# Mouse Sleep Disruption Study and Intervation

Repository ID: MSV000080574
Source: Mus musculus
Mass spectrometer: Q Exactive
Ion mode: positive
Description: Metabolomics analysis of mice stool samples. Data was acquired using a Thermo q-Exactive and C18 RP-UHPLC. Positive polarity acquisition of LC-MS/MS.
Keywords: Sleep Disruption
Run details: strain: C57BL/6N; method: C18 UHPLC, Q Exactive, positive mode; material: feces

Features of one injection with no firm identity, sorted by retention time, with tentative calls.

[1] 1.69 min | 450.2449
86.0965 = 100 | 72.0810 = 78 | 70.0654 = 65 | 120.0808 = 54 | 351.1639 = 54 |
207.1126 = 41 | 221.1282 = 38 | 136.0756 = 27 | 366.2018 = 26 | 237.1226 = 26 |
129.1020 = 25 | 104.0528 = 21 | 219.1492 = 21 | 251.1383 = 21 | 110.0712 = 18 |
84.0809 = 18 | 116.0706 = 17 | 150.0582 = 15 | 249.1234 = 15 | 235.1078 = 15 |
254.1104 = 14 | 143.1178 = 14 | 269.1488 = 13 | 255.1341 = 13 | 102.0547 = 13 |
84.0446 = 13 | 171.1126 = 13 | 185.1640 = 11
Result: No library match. No formula scored well. Small ions: 116.0706 C5H10NO2+, 102.0547 C4H8NO2+, 86.0965 C5H12N+, 84.0809 C5H10N+, 84.0446 C4H6NO+, 72.0810 C4H10N+, 70.0654 C4H8N+. Possible markers: 86.0965 (leucine or isoleucine immonium), 84.0809 (lysine or pipecolate immonium), 70.0654 (proline immonium).

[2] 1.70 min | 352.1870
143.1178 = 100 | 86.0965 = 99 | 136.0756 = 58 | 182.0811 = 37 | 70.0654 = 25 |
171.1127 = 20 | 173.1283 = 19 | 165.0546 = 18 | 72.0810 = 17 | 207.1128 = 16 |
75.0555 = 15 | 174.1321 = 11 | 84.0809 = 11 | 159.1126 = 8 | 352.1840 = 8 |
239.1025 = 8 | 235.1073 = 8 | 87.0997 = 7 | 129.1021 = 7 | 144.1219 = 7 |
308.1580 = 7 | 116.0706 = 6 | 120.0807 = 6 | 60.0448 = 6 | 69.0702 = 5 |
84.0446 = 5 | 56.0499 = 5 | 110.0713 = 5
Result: [M+H]+ of C17H25N3O5; a weak lead is Gly-Ile-Tyr, CCC(C)C(NC(=O)CN)C(=O)NC(Cc1ccc(O)cc1)C(=O)O or something close to it.
Peak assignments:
  56.0499: C3H6N+
  60.0448: C2H6NO+
  69.0702: C5H9+
  70.0654: C4H8N+
  72.0810: C4H10N+
  75.0555: C2H7N2O+
  84.0446: C4H6NO+
  84.0809: C5H10N+
  86.0965: C5H12N+
  110.0713: C5H8N3+
  116.0706: C5H10NO2+
  129.1021: C6H13N2O+
  136.0756: C8H10NO+
  143.1178: C7H15N2O+
  159.1126: C7H15N2O2+ loss of C10H11NO3
  165.0546: C9H9O3+ loss of C8H17N3O2
  171.1127: C8H15N2O2+ loss of C9H11NO3
  173.1283: C8H17N2O2+ loss of C9H9NO3
  182.0811: C9H12NO3+ loss of C8H14N2O2
  207.1128: C11H15N2O2+ loss of C6H11NO3
  235.1073: C12H15N2O3+ loss of C5H11NO2
  239.1025: C11H15N2O4+ loss of C6H11NO
  352.1840: C17H26N3O5+ precursor
Possible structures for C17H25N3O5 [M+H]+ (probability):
  Gly-Leu-Tyr, CC(C)CC(NC(=O)CN)C(=O)NC(Cc1ccc(O)cc1)C(=O)O 0.07
  Gly-Ile-Tyr, CCC(C)C(NC(=O)CN)C(=O)NC(Cc1ccc(O)cc1)C(=O)O 0.06
  Ile-Gly-Tyr, CCC(C)C(N)C(=O)NCC(=O)NC(Cc1ccc(O)cc1)C(=O)O 0.06
  Leu-Gly-Tyr, CC(C)CC(N)C(=O)NCC(=O)NC(Cc1ccc(O)cc1)C(=O)O 0.05
  other 0.76

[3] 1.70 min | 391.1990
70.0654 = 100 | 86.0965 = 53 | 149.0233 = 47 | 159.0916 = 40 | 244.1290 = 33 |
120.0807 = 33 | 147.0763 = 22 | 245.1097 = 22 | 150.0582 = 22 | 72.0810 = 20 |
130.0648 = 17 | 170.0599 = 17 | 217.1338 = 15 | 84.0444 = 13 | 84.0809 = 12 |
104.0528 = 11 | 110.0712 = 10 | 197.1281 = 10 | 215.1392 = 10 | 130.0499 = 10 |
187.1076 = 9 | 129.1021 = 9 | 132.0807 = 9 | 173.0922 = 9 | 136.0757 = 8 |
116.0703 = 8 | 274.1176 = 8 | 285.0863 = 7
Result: C19H27N4O5+; most likely C19H26N4O5 as [M+H]+. No structure assigned. A better scan would help confirm this.
Peak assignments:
  70.0654: C4H8N+
  72.0810: C4H10N+
  84.0444: C4H6NO+
  84.0809: C5H10N+
  86.0965: C5H12N+
  110.0712: C5H8N3+
  116.0703: C5H10NO2+
  129.1021: C6H13N2O+
  130.0499: C5H8NO3+
  130.0648: C9H8N+
  132.0807: C9H10N+
  136.0757: C8H10NO+
  147.0763: C5H11N2O3+
  149.0233: C8H5O3+
  159.0916: C10H11N2+
  170.0599: C11H8NO+
  173.0922: C7H13N2O3+
  187.1076: C8H15N2O3+
  197.1281: C10H17N2O2+ loss of C9H10N2O3
  215.1392: C10H19N2O3+ loss of C9H8N2O2
  217.1338: C13H17N2O+ loss of C6H10N2O4
  244.1290: C10H18N3O4+ loss of C9H9NO
  274.1176: C14H16N3O3+ loss of C5H11NO2
Possible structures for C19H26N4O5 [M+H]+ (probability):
  Pro-Phe-Gln, NC(=O)CCC(NC(=O)C(Cc1ccccc1)NC(=O)C1CCCN1)C(=O)O 0.06
  Pro-Gln-Phe, NC(=O)CCC(NC(=O)C1CCCN1)C(=O)NC(Cc1ccccc1)C(=O)O 0.05
  other 0.89
